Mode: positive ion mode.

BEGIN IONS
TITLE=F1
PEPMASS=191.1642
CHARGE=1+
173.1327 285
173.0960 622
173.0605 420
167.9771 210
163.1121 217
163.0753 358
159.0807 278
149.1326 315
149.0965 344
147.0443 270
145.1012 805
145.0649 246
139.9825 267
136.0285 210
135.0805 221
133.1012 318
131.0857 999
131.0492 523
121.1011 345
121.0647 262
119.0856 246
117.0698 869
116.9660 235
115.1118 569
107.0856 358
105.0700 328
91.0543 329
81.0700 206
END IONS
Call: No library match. Formula: undetermined. Fragments with one fitting formula: 115.1118 C7H15O+. Elutes at 422 s.

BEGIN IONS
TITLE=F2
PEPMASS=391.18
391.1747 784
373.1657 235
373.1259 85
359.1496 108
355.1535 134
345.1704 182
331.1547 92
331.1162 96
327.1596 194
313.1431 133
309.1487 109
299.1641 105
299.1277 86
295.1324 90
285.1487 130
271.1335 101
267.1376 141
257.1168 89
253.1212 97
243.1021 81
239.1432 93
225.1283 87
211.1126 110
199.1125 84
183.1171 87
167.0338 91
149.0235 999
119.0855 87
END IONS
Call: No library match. Formula: undetermined. Fragments with one fitting formula: 119.0855 C9H11+. Elutes at 389 s.

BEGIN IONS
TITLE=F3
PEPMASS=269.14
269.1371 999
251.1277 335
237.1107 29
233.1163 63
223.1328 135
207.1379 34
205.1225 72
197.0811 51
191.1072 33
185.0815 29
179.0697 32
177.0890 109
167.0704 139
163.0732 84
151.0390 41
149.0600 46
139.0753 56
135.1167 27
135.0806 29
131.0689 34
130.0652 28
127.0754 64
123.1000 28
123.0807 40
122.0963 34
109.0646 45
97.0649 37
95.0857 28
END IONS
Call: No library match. Formula: undetermined. Fragments with one fitting formula: 127.0754 C7H11O2+, 123.0807 C8H11O+, 109.0646 C7H9O+. Elutes at 394 s.

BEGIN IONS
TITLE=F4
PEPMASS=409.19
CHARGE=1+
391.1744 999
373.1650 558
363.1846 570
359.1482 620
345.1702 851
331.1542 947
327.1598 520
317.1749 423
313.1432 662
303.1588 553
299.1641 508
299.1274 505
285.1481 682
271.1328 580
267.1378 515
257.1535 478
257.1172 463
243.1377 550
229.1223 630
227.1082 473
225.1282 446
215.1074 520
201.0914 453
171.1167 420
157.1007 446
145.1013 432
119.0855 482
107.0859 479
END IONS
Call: Reads as calcium adduct ion (CaC17H36NO5Cl+). Elutes at 407 s.

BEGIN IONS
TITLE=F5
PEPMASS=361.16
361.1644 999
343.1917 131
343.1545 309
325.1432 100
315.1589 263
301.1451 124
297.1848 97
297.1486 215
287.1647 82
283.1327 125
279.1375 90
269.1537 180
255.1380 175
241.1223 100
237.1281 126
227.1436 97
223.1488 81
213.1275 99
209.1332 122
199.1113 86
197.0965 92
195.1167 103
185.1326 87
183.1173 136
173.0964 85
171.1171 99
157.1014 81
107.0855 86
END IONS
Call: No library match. Formula: undetermined. Fragments with one fitting formula: 171.1171 C13H15+, 157.1014 C12H13+, 107.0855 C8H11+. Elutes at 401 s.

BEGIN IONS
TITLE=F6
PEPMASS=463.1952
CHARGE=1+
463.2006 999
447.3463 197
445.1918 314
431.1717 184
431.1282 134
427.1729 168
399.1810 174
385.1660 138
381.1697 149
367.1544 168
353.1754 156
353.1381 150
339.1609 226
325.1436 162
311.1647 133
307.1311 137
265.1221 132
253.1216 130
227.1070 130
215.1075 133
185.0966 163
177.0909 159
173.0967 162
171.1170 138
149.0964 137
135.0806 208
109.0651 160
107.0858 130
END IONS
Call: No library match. Formula: undetermined. Fragments with one fitting formula: 171.1170 C13H15+, 135.0806 C9H11O+, 109.0651 C7H9O+. Elutes at 387 s.

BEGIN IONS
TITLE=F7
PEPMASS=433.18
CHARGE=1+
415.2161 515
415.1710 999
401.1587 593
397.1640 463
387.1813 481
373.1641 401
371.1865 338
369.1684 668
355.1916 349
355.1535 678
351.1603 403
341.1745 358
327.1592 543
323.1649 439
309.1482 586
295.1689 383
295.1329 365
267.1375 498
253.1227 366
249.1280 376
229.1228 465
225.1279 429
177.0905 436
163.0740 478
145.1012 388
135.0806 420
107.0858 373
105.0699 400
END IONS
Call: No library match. Formula: undetermined. Fragments with one fitting formula: 145.1012 C11H13+, 135.0806 C9H11O+, 105.0699 C8H9+. Elutes at 414 s.

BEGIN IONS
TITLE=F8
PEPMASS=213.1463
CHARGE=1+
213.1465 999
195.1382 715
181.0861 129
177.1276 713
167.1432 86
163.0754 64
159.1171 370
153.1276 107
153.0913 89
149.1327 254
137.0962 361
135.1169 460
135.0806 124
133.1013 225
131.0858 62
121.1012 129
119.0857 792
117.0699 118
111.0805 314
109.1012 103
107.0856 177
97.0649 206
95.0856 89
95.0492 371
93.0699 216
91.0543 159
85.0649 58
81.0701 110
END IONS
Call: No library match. Formula: undetermined. Fragments with one fitting formula: 137.0962 C9H13O+. Elutes at 425 s.

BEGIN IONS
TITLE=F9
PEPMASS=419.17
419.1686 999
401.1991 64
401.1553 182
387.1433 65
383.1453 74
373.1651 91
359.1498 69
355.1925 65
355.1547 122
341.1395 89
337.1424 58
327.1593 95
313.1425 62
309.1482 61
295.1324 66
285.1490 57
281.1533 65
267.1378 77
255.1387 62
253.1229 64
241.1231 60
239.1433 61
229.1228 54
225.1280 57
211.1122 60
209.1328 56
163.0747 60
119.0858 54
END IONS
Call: Reads as metal adduct ion. Elutes at 374 s.

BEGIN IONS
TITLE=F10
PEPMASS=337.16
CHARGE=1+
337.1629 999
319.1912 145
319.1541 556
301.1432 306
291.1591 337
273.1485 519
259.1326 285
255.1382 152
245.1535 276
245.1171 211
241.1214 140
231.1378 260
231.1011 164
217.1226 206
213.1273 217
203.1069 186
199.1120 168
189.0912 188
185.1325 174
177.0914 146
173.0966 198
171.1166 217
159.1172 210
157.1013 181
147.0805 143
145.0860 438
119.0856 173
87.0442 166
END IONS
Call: Reads as calcium adduct ion (CaC13H31NO4S+). Elutes at 407 s.

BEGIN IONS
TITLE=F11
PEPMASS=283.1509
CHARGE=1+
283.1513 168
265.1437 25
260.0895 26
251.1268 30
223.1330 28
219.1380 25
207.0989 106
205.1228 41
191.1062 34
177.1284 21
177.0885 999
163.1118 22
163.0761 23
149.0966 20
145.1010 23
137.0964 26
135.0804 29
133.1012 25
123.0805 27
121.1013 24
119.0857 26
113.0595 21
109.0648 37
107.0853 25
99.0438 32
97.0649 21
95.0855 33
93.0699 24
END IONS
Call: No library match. Formula: undetermined. Elutes at 423 s.

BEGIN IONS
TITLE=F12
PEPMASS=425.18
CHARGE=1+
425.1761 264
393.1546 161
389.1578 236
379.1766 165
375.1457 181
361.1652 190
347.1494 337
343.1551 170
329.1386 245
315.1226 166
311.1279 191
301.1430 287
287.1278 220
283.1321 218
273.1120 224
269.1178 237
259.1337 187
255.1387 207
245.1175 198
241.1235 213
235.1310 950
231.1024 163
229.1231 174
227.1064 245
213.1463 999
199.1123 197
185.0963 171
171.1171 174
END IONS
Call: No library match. Formula: undetermined. Fragments with one fitting formula: 171.1171 C13H15+. Elutes at 400 s.

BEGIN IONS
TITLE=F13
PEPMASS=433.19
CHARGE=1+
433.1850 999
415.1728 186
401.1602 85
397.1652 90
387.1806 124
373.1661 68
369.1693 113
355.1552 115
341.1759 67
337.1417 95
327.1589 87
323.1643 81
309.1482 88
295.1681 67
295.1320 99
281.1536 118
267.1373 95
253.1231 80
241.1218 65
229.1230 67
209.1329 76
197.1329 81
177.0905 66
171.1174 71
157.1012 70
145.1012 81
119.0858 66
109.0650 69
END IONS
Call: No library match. Formula: undetermined. Fragments with one fitting formula: 171.1174 C13H15+, 157.1012 C12H13+, 145.1012 C11H13+. Elutes at 399 s.

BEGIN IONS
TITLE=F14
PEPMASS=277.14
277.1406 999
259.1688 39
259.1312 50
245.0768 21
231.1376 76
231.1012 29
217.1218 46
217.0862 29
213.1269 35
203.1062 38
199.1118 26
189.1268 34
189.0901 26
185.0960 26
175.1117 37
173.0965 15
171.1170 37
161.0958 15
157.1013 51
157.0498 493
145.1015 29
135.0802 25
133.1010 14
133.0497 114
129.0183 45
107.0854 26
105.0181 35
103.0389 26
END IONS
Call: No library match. Formula: undetermined. Fragments with one fitting formula: 157.0498 C7H9O4+, 133.0497 C5H9O4+, 129.0183 C5H5O4+. Elutes at 418 s.

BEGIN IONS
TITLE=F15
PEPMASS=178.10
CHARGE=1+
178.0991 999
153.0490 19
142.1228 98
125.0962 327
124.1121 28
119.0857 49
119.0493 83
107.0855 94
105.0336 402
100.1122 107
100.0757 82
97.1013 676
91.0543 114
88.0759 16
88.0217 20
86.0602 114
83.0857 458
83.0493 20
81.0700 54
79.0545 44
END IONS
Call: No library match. Formula: undetermined. Fragments with one fitting formula: 125.0962 C8H13O+, 97.1013 C7H13+, 83.0857 C6H11+. Elutes at 400 s.

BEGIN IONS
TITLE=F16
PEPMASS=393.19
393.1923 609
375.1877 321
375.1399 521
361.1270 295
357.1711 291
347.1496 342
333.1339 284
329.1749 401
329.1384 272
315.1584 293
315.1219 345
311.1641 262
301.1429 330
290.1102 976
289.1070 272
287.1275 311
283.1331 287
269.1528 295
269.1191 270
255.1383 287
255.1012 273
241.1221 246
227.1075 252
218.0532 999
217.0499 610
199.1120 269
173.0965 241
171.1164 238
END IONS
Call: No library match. Formula: undetermined. Fragments with one fitting formula: 171.1164 C13H15+. Elutes at 381 s.

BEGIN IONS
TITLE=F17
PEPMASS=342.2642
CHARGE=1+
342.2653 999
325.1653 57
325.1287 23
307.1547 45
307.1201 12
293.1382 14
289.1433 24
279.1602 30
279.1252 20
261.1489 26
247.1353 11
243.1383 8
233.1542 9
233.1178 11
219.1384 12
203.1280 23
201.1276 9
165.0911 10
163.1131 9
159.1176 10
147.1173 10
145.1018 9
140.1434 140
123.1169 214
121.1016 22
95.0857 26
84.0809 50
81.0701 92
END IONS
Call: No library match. Formula: undetermined. Fragments with one fitting formula: 140.1434 C9H18N+, 123.1169 C9H15+, 81.0701 C6H9+. Elutes at 377 s.

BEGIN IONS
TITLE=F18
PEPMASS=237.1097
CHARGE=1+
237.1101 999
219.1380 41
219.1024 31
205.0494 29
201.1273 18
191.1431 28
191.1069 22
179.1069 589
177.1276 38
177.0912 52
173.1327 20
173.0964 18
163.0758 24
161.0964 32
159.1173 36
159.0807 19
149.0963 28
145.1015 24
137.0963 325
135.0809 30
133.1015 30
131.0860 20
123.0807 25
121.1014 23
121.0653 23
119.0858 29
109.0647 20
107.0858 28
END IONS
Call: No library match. Formula: undetermined. Fragments with one fitting formula: 137.0963 C9H13O+. Elutes at 385 s.

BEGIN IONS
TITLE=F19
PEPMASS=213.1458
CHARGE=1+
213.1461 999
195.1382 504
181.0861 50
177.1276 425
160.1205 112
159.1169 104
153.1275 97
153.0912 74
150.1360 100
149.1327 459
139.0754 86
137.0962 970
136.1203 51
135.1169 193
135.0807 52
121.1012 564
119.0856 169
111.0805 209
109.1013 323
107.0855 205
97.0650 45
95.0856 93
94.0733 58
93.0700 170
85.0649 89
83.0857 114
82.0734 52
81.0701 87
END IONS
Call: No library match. Formula: undetermined. Fragments with one fitting formula: 137.0962 C9H13O+. Elutes at 404 s.

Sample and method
Source given for the study: environmental samples
Instrument: Q Exactive
Latitude and longitude as deposited: 34.85 N, 121.40 W
Method: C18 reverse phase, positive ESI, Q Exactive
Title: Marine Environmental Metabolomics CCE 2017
